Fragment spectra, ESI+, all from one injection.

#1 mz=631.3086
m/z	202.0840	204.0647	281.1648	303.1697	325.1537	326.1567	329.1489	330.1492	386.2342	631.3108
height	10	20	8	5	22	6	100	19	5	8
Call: Tentative composition C33H44N4NaO7+. Confidence 0.51. tR 5.0 min.
Structure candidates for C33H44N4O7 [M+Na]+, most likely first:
- CCC1=C(C)C(Cc2[nH]c(Cc3[nH]c(CC4NC(=O)C(C)=C4CCO)c(C)c3CCC(=O)O)c(CCC(=O)O)c2C)NC1=O: 0.25
- other: 0.75
Peaks:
- 202.0840 C10H13NNaO2+
- 281.1648 C18H21N2O+
- 303.1697 C15H24N2NaO3+
- 325.1537 C17H22N2NaO3+
- 329.1489 C16H22N2NaO4+
- 330.1492 C22H20NO2+
- 386.2342 C23H32NO4+
- 631.3108 C33H44N4NaO7+ precursor

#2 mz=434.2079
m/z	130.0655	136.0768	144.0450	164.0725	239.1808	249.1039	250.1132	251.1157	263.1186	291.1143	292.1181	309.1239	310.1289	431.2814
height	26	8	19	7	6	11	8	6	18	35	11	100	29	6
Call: C25H28N3O4+; most likely C25H27N3O4 as [M+H]+. No structure assigned. This scan alone may not settle the call. Confidence 0.74. tR 5.0 min.
Peaks:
- 130.0655 C9H8N+
- 136.0768 C8H10NO+
- 144.0450 C9H6NO+
- 239.1808 C18H23+
- 249.1039 C16H13N2O+
- 263.1186 C17H15N2O+
- 291.1143 C18H15N2O2+
- 309.1239 C18H17N2O3+

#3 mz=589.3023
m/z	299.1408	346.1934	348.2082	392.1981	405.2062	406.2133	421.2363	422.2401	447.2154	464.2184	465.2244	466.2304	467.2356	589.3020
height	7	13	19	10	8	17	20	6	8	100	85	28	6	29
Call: C33H41N4O6+; most likely C33H40N4O6 as [M+H]+. No structure assigned. Likely class: Tetrapyrroles and derivatives. Confidence 0.87. tR 5.0 min.
Structure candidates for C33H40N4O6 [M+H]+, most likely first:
- CC=C1C(=CC2=NC(=Cc3[nH]c(CC4NC(=O)C(CC)=C4C)c(C)c3CCC(=O)O)C(CCC(=O)O)=C2C)NC(=O)C1C (in silico): 0.13
- other: 0.87
Peaks:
- 299.1408 C17H19N2O3+
- 346.1934 C22H24N3O+
- 348.2082 C22H26N3O+
- 392.1981 C23H26N3O3+
- 405.2062 C26H29O4+
- 406.2133 C24H28N3O3+
- 464.2184 C26H30N3O5+
- 589.3020 C33H41N4O6+ precursor

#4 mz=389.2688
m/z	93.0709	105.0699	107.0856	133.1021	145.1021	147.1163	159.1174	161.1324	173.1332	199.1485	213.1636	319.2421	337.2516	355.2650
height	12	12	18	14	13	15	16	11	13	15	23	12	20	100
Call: Composition C24H37O4+; not identified further. Likely class: Steroids and steroid derivatives. Confidence 1.00. tR 5.0 min.
Peaks:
- 93.0709 C7H9+
- 105.0699 C8H9+
- 107.0856 C8H11+
- 133.1021 C10H13+
- 145.1021 C11H13+
- 147.1163 C11H15+
- 159.1174 C12H15+
- 161.1324 C12H17+
- 173.1332 C13H17+
- 199.1485 C15H19+
- 213.1636 C16H21+

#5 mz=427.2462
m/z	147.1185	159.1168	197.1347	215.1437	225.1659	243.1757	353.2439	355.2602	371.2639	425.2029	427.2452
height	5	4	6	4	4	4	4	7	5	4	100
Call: Tentative composition C24H36NaO5+. tR 5.1 min.

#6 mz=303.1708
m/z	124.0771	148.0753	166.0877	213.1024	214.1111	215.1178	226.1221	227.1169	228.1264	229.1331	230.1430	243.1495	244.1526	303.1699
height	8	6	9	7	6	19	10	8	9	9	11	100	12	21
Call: Tentatively CCC1=C(C)C(=O)NC1=Cc1[nH]c(C)c(CCC(=O)O)c1C or a related isomer (C17H22N2O3, [M+H]+). Likely class: Tetrapyrroles and derivatives. Confidence 0.51. tR 5.2 min.
Structure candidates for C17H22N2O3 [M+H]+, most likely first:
- CCC1=C(C)C(=O)NC1=Cc1[nH]c(C)c(CCC(=O)O)c1C: 0.10
- CCC1=C(CC)C(=Cc2[nH]cc(CCC(=O)O)c2C)NC1=O: 0.04
- CCC1=C(C)C(=O)NC1=Cc1cc(C)c(CCCC(=O)O)[nH]1: 0.03
- other: 0.83
Peaks:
- 148.0753 C9H10NO+
- 166.0877 C9H12NO2+
- 213.1024 C13H13N2O+ loss of C4H10O2
- 215.1178 C13H15N2O+ loss of C4H8O2
- 230.1430 C14H18N2O+•
- 243.1495 C15H19N2O+ loss of C2H4O2
- 303.1699 C17H23N2O3+ precursor

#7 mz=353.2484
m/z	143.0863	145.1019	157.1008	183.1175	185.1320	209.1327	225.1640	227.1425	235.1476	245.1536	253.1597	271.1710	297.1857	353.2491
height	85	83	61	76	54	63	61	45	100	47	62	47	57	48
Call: Composition C24H33O2+; not identified further. Likely class: Steroids and steroid derivatives. Confidence 1.00. tR 5.3 min.
Peaks:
- 143.0863 C11H11+
- 145.1019 C11H13+
- 157.1008 C12H13+
- 183.1175 C14H15+
- 185.1320 C14H17+
- 209.1327 C16H17+
- 225.1640 C17H21+
- 245.1536 C16H21O2+
- 253.1597 C18H21O+
- 271.1710 C18H23O2+ loss of C6H10
- 297.1857 C20H25O2+ loss of C4H8
- 353.2491 C24H33O2+ precursor

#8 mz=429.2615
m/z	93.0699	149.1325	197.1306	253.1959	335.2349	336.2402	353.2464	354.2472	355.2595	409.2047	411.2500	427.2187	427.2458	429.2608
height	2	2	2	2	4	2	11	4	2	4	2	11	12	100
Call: Composition C24H38NaO5+; not identified further. tR 5.3 min.

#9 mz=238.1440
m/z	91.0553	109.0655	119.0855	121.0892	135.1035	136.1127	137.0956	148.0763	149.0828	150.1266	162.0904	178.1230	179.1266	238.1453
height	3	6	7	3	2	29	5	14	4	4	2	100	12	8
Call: C13H20NO3+; most likely C13H19NO3 as [M+H]+. No structure assigned. Confidence 0.88. tR 5.4 min.
Peaks:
- 109.0655 C7H9O+
- 119.0855 C9H11+
- 136.1127 C9H14N+
- 137.0956 C9H13O+
- 148.0763 C9H10NO+ loss of C4H10O2
- 178.1230 C11H16NO+ loss of C2H4O2
- 238.1453 C13H20NO3+ precursor

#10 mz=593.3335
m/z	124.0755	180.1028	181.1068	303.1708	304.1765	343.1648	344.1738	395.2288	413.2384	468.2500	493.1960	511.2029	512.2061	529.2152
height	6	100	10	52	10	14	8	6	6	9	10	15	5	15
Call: [M+H]+ of C33H44N4O6; best candidate, uncertain: Urobilinogen, CCC1=C(C)C(Cc2[nH]c(Cc3[nH]c(CC4NC(=O)C(C)=C4CC)c(C)c3CCC(=O)O)c(CCC(=O)O)c2C)NC1=O. Likely class: Tetrapyrroles and derivatives. Confidence 0.61. tR 5.7 min.
Structure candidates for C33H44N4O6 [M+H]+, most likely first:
- Urobilinogen, CCC1=C(C)C(Cc2[nH]c(Cc3[nH]c(CC4NC(=O)C(C)=C4CC)c(C)c3CCC(=O)O)c(CCC(=O)O)c2C)NC1=O: 0.61
- CCC1=C(C)C(Cc2[nH]c(Cc3[nH]c(CC4NC(=O)C(CC)=C4C)c(C)c3CCC(=O)O)c(CCC(=O)O)c2C)NC1=O: 0.06
- other: 0.33
Peaks:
- 124.0755 C7H10NO+
- 180.1028 C10H14NO2+
- 303.1708 C17H23N2O3+
- 343.1648 C19H23N2O4+
- 395.2288 C19H31N4O5+
- 468.2500 C26H34N3O5+

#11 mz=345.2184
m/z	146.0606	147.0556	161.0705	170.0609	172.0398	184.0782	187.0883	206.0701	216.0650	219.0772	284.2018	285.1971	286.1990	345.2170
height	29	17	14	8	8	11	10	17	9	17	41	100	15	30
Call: C20H29N2O3+; most likely C20H28N2O3 as [M+H]+. No structure assigned. Confidence 0.84. tR 5.7 min.
Peaks:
- 146.0606 C9H8NO+
- 147.0556 C8H7N2O+
- 161.0705 C9H9N2O+
- 170.0609 C11H8NO+
- 172.0398 C10H6NO2+
- 206.0701 C10H10N2O3+•
- 219.0772 C11H11N2O3+
- 284.2018 C19H26NO+ loss of CH3NO2
- 285.1971 C18H25N2O+ loss of C2H4O2
- 345.2170 C20H29N2O3+ precursor

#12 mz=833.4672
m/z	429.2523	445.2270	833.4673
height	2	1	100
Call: Tentative composition C43H70NaO14+. This scan alone may not settle the call. tR 5.8 min.

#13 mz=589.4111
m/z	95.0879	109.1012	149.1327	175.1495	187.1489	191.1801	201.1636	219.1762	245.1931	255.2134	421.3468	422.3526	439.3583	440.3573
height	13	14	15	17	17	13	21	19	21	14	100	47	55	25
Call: C35H57O7+; most likely C35H56O7 as [M+H]+. No structure assigned. This scan alone may not settle the call. Confidence 0.72. tR 5.9 min.
Peaks:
- 109.1012 C8H13+
- 149.1327 C11H17+
- 175.1495 C13H19+
- 187.1489 C14H19+
- 191.1801 C14H23+
- 201.1636 C15H21+
- 421.3468 C30H45O+
- 439.3583 C30H47O2+

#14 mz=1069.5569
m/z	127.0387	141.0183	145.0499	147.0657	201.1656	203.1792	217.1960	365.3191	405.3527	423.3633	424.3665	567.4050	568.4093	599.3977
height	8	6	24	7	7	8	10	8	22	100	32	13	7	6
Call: Likely Soyasaponin bg, CC1=C(O)C(=O)CC(OC2CC(C)(C)CC3C4=CCC5C6(C)CCC(OC7OC(C(=O)O)C(O)C(O)C7OC7OC(CO)C(O)C(O)C7OC7OC(C)C(O)C(O)C7O)C(C)(CO)C6CCC5(C)C4(C)CCC23C)O1 or a close isomer (C54H84O21, [M+H]+). Confidence 0.72. tR 6.0 min.
Structure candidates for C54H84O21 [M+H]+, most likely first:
- Soyasaponin bg, CC1=C(O)C(=O)CC(OC2CC(C)(C)CC3C4=CCC5C6(C)CCC(OC7OC(C(=O)O)C(O)C(O)C7OC7OC(CO)C(O)C(O)C7OC7OC(C)C(O)C(O)C7O)C(C)(CO)C6CCC5(C)C4(C)CCC23C)O1: 0.72
- other: 0.28
Peaks:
- 127.0387 C6H7O3+
- 141.0183 C6H5O4+
- 145.0499 C6H9O4+
- 147.0657 C6H11O4+
- 203.1792 C15H23+
- 217.1960 C16H25+
- 405.3527 C30H45+
- 423.3633 C30H47O+
- 599.3977 C36H55O7+

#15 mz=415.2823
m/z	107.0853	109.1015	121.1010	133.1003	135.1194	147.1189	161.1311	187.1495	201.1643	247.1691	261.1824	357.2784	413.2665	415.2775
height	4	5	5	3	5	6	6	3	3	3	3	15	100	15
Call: Composition C24H40NaO4+; not identified further. Possibly formed in the source. tR 6.0 min.

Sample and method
Species: Acinonyx jubatus
Instrument: maXis
Study design: Fecal metabolomics of captive cheetahs during a diet change between meat diets, studied in relation to liver disease (necrosis). Feed, water and blank samples are included as controls. Samples were collected before, during and after the diet transition.
Preparation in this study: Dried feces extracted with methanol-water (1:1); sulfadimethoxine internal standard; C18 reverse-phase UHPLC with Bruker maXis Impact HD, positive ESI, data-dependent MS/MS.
Time: Day 10
Treatment: diet change to new meat diet
Method: C18 positive ESI maXis
Health: healthy
Material: feces
Dataset: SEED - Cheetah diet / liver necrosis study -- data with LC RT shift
